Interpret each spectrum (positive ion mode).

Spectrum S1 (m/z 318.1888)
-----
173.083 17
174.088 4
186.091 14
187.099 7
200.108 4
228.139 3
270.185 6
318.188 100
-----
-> Precursor loses CH4S to 270.185. Formula candidates: C19H28NOS+, score 0.44; C15H28NO6+, score 0.11. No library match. It comes off at 10.4 min.

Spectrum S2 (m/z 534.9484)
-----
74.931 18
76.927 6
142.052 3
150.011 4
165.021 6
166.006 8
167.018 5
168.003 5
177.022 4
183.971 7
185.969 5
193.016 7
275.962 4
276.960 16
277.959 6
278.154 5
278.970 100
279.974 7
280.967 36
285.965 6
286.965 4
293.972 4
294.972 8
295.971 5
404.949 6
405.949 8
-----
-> Reads as inorganic or metal-containing ion. It comes off at 10.4 min.

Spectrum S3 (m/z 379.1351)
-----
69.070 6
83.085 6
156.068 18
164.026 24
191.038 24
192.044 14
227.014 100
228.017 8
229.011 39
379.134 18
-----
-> Low-mass fragments fit 83.085 C6H11+, 69.070 C5H9+. No formula scored well. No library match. It comes off at 13.6 min.

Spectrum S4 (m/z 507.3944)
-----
106.065 6 "C7H8N+"
134.097 16 "C9H12N+"
144.080 24 "C10H10N+"
146.095 3
160.112 6 "C11H14N+"
162.091 100 "C10H12NO+"
163.095 15
174.127 4
328.299 34 "C23H38N+"
329.301 6
346.309 15 "C23H40NO+"
347.315 4
-----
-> Best ion formula, uncertain: C33H51N2O2+. It comes off at 19.7 min.

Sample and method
Source: Burkholderia
Mass spectrometer: impact
Time: 48 h
Medium: LB
Extract: ethyl acetate
Dataset: Burkholderia trimethoprim LB
MassIVE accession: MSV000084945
